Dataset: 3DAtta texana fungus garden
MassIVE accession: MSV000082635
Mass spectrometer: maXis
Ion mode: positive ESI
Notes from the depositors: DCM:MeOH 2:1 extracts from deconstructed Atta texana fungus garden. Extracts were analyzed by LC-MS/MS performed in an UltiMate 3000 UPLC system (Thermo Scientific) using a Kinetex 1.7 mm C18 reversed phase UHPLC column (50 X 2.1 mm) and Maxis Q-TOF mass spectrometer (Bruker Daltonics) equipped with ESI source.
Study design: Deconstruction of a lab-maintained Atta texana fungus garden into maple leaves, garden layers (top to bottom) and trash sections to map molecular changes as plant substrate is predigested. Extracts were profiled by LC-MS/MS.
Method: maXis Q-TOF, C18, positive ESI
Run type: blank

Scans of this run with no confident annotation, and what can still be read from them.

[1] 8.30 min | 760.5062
MAJOR (50-100%): 184.0727 [C5H15NO4P+]; 575.5009 [C37H67O4+ loss of C3H8NO6P]. MODERATE (10-50%): 99.0463; 121.1038; 135.1165 [C10H15+]; 175.1447; 251.1234; 576.5098 [C33H71NO4P+ loss of C7H4O6]. MINOR (0-10%): 109.1053; 133.1011 [C10H13+]; 134.0999; 151.1225; 159.1119; 165.0938; 167.0652; 185.0697; 329.1227; 337.2713 [C21H37O3+]; 443.3505 [C29H47O3+]; 575.6201; 741.5601; 757.5652.
Call: A weak lead: PS 34:2, C40H74NO10P, [M+H]+. A better scan would help confirm this. Confidence 0.62.

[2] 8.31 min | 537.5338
MAJOR (50-100%): 282.2772 [C18H36NO+]. MODERATE (10-50%): 281.2932 [C18H37N2+]; 283.2811; 299.3014. MINOR (0-10%): 105.0727; 107.0862 [C8H11+]; 121.1030; 123.0395; 123.0786; 140.9572; 145.1031; 151.0333; 191.0666; 207.0698; 236.1514; 241.1426; 245.1530; 247.1254; 271.2361; 296.2595; 325.1445; 535.4446.
Call: Tentatively N-[2-(hexadecanoylamino)ethyl]hexadecanamide, CCCCCCCCCCCCCCCC(=O)NCCNC(=O)CCCCCCCCCCCCCCC or a related isomer (C34H68N2O2, [M+H]+). Likely class: Fatty Acyls. Confidence 0.51.
Chance of each structure for C34H68N2O2 [M+H]+: N-[2-(hexadecanoylamino)ethyl]hexadecanamide, CCCCCCCCCCCCCCCC(=O)NCCNC(=O)CCCCCCCCCCCCCCC, p=39%; other, p=61%

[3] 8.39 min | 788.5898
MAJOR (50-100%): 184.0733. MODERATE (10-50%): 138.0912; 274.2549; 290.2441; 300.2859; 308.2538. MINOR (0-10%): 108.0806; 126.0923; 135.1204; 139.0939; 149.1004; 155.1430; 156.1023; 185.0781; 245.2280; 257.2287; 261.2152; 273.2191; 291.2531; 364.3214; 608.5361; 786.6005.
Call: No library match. No formula scored well. Low-mass fragments fit 156.1023 C8H14NO2+, 155.1430 C10H19O+, 108.0806 C7H10N+.

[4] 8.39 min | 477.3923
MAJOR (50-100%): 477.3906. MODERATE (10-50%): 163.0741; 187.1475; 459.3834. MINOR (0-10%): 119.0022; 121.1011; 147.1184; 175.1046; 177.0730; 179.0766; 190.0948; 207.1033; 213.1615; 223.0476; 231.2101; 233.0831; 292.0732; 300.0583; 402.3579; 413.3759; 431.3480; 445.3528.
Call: Best ion formula, uncertain: C30H53O4+.

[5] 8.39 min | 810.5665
MAJOR (50-100%): 184.0749 [C12H10NO+]; 810.5687 [C45H81NO9P+ precursor]. MODERATE (10-50%): 161.1068; 175.1470 [C13H19+]; 185.0420; 201.0374; 203.0544 [C8H11O6+]; 226.1323; 244.7698; 249.1513 [C18H19N+•]; 348.2809; 393.3504; 418.3249; 428.7033; 432.3250; 432.3695 [C24H50NO5+]; 520.3368 [C26H51NO7P+]; 582.3589; 610.4147; 640.3895; 649.7222; 808.5775.
Call: Best ion formula, uncertain: C45H81NO9P+.

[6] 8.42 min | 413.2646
MAJOR (50-100%): 413.2666 [C24H38NaO4+ precursor]. MODERATE (10-50%): 171.0027; 189.0163 [C8H6NaO4+]; 301.1419 [C16H22NaO4+ loss of C8H16]; 302.1412. MINOR (0-10%): 95.0888; 135.1169 [C10H15+]; 137.1331 [C10H17+]; 142.0789; 151.0717 [C7H12NaO2+]; 161.1371; 181.1053; 190.0189; 201.1371; 202.1123; 202.8702; 247.0961; 281.2240; 308.1548; 319.1362; 395.3654; 411.2758.
Call: Tentatively Diisooctyl phthalate, CC(C)CCCCCOC(=O)c1ccccc1C(=O)OCCCCCC(C)C or a related isomer (C24H38O4, [M+Na]+). Likely class: Benzene and substituted derivatives. Confidence 0.52.
Chance of each structure for C24H38O4 [M+Na]+: Diisooctyl phthalate, CC(C)CCCCCOC(=O)c1ccccc1C(=O)OCCCCCC(C)C, p=24%; Dioctyl Phthalate, CCCCCCCCOC(=O)c1ccccc1C(=O)OCCCCCCCC, p=21%; CCCCCCC(C)OC(=O)c1ccccc1C(=O)OC(C)CCCCCC, p=7%; 2-hexadecoxycarbonylbenzoic acid, CCCCCCCCCCCCCCCCOC(=O)c1ccccc1C(=O)O, p=3%; other, p=45%

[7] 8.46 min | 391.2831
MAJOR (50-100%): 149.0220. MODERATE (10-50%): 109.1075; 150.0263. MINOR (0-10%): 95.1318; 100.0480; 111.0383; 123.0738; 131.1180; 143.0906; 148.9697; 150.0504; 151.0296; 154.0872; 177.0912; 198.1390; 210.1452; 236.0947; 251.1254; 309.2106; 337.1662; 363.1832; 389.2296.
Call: Best ion formula, uncertain: C24H39O4+.

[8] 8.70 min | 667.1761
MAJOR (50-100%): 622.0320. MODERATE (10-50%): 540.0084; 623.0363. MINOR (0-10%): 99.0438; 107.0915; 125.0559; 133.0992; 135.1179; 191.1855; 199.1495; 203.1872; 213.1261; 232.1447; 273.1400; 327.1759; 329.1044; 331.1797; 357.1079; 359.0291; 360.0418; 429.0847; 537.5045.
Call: Reads as siloxane background ion. A better scan would help confirm this. Confidence 0.93.

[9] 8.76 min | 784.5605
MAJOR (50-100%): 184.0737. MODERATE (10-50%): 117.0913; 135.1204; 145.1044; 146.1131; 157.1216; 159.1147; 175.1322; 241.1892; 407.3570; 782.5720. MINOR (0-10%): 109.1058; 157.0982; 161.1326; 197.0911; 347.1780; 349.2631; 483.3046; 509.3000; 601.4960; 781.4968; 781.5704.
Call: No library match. No formula scored well. Low-mass fragments fit 161.1326 C12H17+, 117.0913 C6H13O2+.

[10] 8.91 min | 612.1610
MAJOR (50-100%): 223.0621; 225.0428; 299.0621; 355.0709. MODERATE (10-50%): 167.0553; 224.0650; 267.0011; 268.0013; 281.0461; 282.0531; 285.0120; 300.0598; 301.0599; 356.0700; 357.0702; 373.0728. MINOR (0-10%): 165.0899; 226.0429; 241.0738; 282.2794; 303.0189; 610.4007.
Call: Reads as siloxane background ion. Confidence 0.95.

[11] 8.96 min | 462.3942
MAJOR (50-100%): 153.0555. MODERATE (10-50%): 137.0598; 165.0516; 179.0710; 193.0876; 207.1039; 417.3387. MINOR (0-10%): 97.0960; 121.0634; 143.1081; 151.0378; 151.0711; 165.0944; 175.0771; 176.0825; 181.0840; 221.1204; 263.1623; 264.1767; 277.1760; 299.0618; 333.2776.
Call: Best ion formula, uncertain: C29H52NO3+. A better scan would help confirm this.

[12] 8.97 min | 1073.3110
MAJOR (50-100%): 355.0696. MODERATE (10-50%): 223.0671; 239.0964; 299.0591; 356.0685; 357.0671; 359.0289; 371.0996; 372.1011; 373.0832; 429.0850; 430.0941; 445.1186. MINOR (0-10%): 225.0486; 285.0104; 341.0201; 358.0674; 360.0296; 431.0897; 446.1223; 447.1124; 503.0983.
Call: Reads as siloxane background ion. Confidence 0.95.

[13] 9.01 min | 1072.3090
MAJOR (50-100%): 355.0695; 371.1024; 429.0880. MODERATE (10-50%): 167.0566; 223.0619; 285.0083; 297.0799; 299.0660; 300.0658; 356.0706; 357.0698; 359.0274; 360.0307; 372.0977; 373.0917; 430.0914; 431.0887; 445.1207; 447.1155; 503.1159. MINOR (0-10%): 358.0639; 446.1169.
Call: Reads as siloxane background ion. Confidence 0.95.

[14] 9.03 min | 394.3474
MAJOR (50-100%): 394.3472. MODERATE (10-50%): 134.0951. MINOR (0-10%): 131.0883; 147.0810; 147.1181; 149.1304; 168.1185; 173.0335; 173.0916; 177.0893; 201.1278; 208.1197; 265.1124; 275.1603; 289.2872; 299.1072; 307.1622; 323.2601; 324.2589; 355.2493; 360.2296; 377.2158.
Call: Best ion formula, uncertain: C28H44N+.

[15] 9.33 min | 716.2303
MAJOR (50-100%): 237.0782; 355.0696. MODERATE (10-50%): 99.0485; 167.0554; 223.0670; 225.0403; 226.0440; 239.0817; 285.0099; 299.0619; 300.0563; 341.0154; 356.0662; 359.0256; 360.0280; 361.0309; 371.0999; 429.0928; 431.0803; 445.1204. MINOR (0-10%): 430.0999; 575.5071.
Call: Reads as siloxane background ion. Confidence 0.95.

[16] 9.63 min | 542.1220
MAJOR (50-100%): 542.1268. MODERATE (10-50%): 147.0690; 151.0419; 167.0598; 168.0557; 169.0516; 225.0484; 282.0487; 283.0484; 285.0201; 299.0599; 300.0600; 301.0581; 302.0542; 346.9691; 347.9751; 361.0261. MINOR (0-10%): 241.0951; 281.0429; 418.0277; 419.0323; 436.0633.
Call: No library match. No formula scored well.

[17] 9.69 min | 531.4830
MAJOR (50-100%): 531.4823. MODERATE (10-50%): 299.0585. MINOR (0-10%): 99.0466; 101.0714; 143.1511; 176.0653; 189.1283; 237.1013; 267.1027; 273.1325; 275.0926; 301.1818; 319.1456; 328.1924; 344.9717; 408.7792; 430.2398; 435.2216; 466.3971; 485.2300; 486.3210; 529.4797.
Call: Best ion formula, uncertain: C32H64N2NaO2+. This ion alone may not settle the call.

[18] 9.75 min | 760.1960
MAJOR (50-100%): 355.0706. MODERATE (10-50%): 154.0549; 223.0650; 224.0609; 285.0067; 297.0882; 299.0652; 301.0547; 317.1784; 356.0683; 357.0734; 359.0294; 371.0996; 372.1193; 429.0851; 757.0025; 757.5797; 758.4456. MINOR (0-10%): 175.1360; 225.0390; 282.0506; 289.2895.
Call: Reads as siloxane background ion. A better scan would help confirm this. Confidence 0.93.

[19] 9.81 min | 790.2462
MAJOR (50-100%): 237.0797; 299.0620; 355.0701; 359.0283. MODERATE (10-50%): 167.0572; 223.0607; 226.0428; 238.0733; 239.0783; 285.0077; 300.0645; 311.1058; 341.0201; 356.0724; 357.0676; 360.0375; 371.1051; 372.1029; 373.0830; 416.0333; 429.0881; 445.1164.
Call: Reads as siloxane background ion. Confidence 0.95.

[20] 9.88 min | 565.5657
MAJOR (50-100%): 282.2796 [C18H36NO+]; 310.3092 [C20H40NO+]. MODERATE (10-50%): 281.2992; 283.2808; 309.3238; 311.3141; 327.3423. MINOR (0-10%): 119.0906; 163.1034; 213.1332; 263.1268; 284.2916; 299.3045 [C18H39N2O+]; 313.2047; 321.2734; 331.1763; 347.2247; 498.2821; 508.2853; 552.6996; 563.3044; 563.3771.
Call: Best ion formula, uncertain: C36H73N2O2+. The call may need more than this one scan. Confidence 0.80.
Chance of each structure for C36H72N2O2 [M+H]+: N-[2-(hexadecanoylamino)ethyl]octadecanamide, CCCCCCCCCCCCCCCCCC(=O)NCCNC(=O)CCCCCCCCCCCCCCC, p=11%; CCCCCCCCCCCCCCCC(=O)NCCN(CC)C(=O)CCCCCCCCCCCCCCC (in silico), p=5%; other, p=84%

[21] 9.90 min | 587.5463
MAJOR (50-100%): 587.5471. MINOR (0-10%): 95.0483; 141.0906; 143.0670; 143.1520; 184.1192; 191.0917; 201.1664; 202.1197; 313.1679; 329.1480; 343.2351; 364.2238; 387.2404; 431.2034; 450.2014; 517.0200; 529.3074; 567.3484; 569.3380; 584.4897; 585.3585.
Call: Composition C36H72N2NaO2+; not identified further. This ion alone may not settle the call.

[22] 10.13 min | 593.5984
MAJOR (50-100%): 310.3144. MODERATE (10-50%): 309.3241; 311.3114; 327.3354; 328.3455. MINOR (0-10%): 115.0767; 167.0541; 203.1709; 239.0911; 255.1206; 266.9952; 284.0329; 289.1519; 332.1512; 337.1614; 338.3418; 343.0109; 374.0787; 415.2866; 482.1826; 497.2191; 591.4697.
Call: Best ion formula, uncertain: C38H77N2O2+. The call may need more than this one scan. Much of the strong signal is not assigned to this ion.
